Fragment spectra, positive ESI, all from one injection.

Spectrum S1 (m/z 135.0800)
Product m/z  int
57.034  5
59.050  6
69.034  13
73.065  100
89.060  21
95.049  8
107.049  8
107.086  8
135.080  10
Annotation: Ion formula C9H11O+; adduct and structure open. Observed at 206 s.

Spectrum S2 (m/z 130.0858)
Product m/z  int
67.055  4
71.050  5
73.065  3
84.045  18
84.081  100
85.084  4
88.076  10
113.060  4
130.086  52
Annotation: Precursor loses CH2O2 to 84.081, C2H6O to 84.045. Peaks explained: 84.081 C5H10N+, 84.045 C4H6NO+. [M+H]+ of C6H11NO2; best candidate, uncertain: Pipecolic acid, O=C(O)C1CCCCN1. Likely class: Carboxylic acids and derivatives. Observed at 207 s.
Possible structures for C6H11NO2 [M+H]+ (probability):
  Pipecolic acid, O=C(O)C1CCCCN1: 0.68
  something else: 0.32

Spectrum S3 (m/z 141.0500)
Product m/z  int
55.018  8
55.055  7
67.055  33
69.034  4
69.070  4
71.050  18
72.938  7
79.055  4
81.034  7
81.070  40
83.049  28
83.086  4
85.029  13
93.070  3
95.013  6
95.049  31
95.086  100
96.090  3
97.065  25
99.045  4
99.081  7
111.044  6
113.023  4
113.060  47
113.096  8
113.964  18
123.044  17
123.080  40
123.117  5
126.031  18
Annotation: Small ions: 81.070 C6H9+, 67.055 C5H7+, 55.055 C4H7+. Observed at 207 s.

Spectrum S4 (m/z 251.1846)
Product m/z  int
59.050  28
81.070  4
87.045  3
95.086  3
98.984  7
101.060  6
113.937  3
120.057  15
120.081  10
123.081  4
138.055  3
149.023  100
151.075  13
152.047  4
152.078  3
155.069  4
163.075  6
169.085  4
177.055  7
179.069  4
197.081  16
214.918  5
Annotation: Small ions: 59.050 C3H7O+. Observed at 208 s.

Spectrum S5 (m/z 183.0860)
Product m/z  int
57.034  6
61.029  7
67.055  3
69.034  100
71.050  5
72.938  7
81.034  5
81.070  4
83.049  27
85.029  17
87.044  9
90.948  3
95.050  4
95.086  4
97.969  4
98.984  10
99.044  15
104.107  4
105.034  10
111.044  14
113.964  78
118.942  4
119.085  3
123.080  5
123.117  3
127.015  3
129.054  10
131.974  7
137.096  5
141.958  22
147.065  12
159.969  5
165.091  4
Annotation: Precursor loses 2 H2O to 147.065. [M+H]+ of C6H14O6; a weak lead is Mannitol, OCC(O)C(O)C(O)C(O)CO or something close to it. Observed at 209 s.
Possible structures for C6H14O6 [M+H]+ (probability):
  Mannitol, OCC(O)C(O)C(O)C(O)CO: 0.68
  3-(hydroxymethyl)pentane-1,2,3,4,5-pentol, OCC(O)C(O)(CO)C(O)CO: 0.03
  3-[(1S)-1,2-dihydroxyethoxy]butane-1,2,4-triol, OCC(O)OC(CO)C(O)CO: 0.03
  something else: 0.26

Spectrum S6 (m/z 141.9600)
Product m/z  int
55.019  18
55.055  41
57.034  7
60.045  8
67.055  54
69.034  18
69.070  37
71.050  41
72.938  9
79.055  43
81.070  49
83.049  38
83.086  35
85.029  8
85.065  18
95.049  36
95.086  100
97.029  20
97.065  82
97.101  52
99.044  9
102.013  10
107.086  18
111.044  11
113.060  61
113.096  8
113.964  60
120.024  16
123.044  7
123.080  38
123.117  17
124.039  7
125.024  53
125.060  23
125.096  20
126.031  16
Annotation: Unknown. Observed at 210 s.

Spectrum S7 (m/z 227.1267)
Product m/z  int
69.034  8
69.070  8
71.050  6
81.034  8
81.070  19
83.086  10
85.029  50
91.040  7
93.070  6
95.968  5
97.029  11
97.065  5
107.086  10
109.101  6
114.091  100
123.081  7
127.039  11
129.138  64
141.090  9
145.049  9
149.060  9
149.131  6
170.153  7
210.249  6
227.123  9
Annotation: Precursor loses C6H10O4 to 81.070. Best ion formula, uncertain: C12H19O4+. Some main peaks are unassigned, so the spectrum may be mixed. Observed at 211 s.

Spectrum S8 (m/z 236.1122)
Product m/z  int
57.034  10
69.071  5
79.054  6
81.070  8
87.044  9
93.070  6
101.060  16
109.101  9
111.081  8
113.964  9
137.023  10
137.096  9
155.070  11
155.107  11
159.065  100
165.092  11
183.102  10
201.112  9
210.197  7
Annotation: Fragment formulas: 159.065 C7H11O4+, 155.070 C8H11O3+, 101.060 C5H9O2+. [M+NH4]+ of C9H14O6; a weak lead is triacetin, CC(=O)OCC(COC(C)=O)OC(C)=O or something close to it. Observed at 211 s.
Possible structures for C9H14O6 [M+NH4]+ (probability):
  triacetin, CC(=O)OCC(COC(C)=O)OC(C)=O: 0.39
  something else: 0.61

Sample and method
Listed for the study as a whole: Bacteria, Fungi
Instrument: Q Exactive Plus
Setting: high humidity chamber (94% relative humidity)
Material: building material coupon swab
Data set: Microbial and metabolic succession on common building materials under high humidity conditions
